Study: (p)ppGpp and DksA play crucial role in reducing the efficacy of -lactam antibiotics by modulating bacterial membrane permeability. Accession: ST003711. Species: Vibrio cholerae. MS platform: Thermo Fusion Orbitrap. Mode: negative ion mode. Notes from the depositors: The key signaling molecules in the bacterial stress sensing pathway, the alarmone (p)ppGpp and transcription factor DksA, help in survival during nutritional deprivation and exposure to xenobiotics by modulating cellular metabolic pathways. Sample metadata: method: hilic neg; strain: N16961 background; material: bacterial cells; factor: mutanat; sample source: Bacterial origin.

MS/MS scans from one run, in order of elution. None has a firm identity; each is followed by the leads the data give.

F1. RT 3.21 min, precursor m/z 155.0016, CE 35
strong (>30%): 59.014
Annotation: Ion formula probably C3H7O5S-. The call may need more than this one scan.
Structure candidates for C3H8O5S [M-H]-, most likely first: LLQ, O=S(=O)(O)CC(O)CO 0.45; 2,2-dihydroxypropane-1-sulfonic acid, CC(O)(O)CS(=O)(=O)O 0.03; none of these 0.52
Peak formulas, by exact mass: m/z 59.014 C2H3O2- loss of CH4O3S

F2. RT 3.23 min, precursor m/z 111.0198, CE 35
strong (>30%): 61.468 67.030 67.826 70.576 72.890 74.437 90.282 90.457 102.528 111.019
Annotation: Ion formula probably C4H3N2O2-. A better scan would help confirm this. Much of the strong signal is not assigned to this ion. The spectrum may be mixed.

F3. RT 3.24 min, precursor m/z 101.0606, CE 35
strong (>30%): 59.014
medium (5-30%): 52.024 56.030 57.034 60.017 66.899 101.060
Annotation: C5H9O2-; most likely C5H10O2 as [M-H]-. No structure assigned. The spectrum may be mixed.
Structure candidates for C5H10O2 [M-H]-, most likely first: isovalerate, CC(C)CC(=O)O 0.31; Propyl acetate, CCCOC(C)=O 0.11; Isopropyl acetate, CC(=O)OC(C)C 0.07; Pivalic acid, CC(C)(C)C(=O)O 0.05; Methyl isobutyrate, COC(=O)C(C)C 0.04; none of these 0.42
Peak formulas, by exact mass: m/z 101.060 C5H9O2- (precursor); m/z 59.014 C2H3O2- loss of C3H6; m/z 57.034 C3H5O- loss of C2H4O

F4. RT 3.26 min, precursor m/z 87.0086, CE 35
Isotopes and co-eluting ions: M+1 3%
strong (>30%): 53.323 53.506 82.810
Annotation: Ion formula C3H3O3-; adduct and structure open. Possibly formed in the source. Much of the strong signal is not assigned to this ion.

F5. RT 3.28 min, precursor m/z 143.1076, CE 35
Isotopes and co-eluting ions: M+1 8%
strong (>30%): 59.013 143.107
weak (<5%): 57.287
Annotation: C8H15O2-; most likely C8H16O2 as [M-H]-. No structure assigned. A better scan would help confirm this.
Structure candidates for C8H16O2 [M-H]-, most likely first: Hexyl acetate, CCCCCCOC(C)=O 0.22; none of these 0.78
Peak formulas, by exact mass: m/z 143.107 C8H15O2- (precursor); m/z 59.013 C2H3O2- loss of C6H12

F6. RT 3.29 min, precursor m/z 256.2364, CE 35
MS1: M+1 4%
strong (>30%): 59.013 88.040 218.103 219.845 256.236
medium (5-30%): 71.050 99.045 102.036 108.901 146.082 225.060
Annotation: Ion formula C16H31O2-; adduct and structure open. The selected precursor is its M+1 isotope peak.

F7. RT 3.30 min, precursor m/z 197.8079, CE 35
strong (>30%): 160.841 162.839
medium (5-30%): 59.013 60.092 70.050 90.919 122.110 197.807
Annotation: Likely inorganic or metal-containing ion.

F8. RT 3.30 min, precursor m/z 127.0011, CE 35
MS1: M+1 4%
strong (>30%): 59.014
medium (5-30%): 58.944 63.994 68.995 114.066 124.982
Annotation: C3H4NaO4-; most likely C3H6O4 as [M+Na-2H]-. No structure assigned. This ion alone may not settle the call.
Peak formulas, by exact mass: m/z 68.995 CH2NaO2- loss of C2H2O2; m/z 59.014 C2H3O2- loss of CHNaO2

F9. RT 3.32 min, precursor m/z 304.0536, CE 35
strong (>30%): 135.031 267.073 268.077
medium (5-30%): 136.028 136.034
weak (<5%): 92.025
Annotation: C10H12ClN4O5-; most likely C10H13ClN4O5 as [M-H]-. No structure assigned. The selected precursor is its M+1 isotope peak.

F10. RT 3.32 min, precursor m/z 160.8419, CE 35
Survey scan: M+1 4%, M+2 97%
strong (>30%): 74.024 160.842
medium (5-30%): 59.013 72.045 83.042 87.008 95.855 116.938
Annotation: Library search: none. No confident formula.

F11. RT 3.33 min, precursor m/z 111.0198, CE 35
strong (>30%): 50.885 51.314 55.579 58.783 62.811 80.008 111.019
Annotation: Ion formula probably C4H3N2O2-. A better scan would help confirm this. Much of the strong signal is not assigned to this ion. The spectrum may be mixed.

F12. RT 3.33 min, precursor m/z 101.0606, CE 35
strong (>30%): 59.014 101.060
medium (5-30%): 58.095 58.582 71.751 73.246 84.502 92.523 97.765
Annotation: C5H9O2-; most likely C5H10O2 as [M-H]-. No structure assigned. A better scan would help confirm this. The spectrum may be mixed.
Peak formulas, by exact mass: m/z 101.060 C5H9O2- (precursor); m/z 59.014 C2H3O2- loss of C3H6

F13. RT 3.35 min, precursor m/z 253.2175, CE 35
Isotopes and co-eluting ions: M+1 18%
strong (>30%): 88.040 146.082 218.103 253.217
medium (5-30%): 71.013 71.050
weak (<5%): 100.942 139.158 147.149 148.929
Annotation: Ion formula C16H29O2-; adduct and structure open. Much of the strong signal is not assigned to this ion.

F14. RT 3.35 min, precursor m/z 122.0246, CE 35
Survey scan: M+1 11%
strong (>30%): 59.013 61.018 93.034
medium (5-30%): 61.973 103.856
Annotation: C6H4NO2-; most likely C6H5NO2 as [M-H]-. No structure assigned.

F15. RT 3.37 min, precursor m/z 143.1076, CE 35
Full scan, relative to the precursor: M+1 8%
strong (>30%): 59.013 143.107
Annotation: Ion formula C8H15O2-; adduct and structure open. A better scan would help confirm this.
Peak formulas, by exact mass: m/z 143.107 C8H15O2- (precursor); m/z 59.013 C2H3O2- loss of C6H12

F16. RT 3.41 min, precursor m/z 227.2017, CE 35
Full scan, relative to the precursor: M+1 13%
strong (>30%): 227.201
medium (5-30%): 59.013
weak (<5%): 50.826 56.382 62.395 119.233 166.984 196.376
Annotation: C14H27O2-; most likely C14H28O2 as [M-H]-. No structure assigned.
